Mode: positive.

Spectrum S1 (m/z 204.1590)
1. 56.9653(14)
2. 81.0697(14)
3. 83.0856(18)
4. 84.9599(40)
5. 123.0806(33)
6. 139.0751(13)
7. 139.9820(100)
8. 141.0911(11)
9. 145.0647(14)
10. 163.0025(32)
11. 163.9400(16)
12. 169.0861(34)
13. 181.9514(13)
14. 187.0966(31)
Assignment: Best ion formula, uncertain: C10H22NO3+. Much of the strong signal is not assigned to this ion. RT = 100 s

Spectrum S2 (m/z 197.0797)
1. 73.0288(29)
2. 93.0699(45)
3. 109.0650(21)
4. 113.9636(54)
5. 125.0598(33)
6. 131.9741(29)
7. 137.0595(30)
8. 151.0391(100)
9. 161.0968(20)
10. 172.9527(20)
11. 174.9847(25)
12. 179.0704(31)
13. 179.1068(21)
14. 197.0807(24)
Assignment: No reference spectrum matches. Formula: undetermined. Losses from the precursor: H2O to 179.0704, C2H6O to 151.0391, C2H4O2 to 137.0595. Fragments with one fitting formula: 109.0650 C7H9O+, 93.0699 C7H9+, 73.0288 C3H5O2+. RT = 98 s

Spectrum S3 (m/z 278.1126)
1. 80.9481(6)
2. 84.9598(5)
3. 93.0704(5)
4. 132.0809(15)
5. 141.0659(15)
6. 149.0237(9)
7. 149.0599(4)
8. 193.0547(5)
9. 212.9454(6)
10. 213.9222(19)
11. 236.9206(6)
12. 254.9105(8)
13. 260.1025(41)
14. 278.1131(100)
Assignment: Ion C13H16N3O4+, likely [M+H]+ of C13H15N3O4; structure open. This scan alone may not settle the call. Estimated probability 0.71. RT = 94 s.
Possible structures for C13H15N3O4 [M+H]+ (probability): 0.14 CN1C(=O)C(=O)NCC1CNc1ccc(C(=O)O)cc1; 0.13 CC(C)CCc1cc(C(=O)O)nc2nc(O)[nH]c(=O)c12; 0.73 something else

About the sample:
Species: Homo sapiens
MS platform: Q Exactive
Sample metadata: extract: ethanol-water (9:1); material: feces; method: C18 positive ESI, Q Exactive; clinical group: healthy
Title: Amerindians UrbanizationGradient
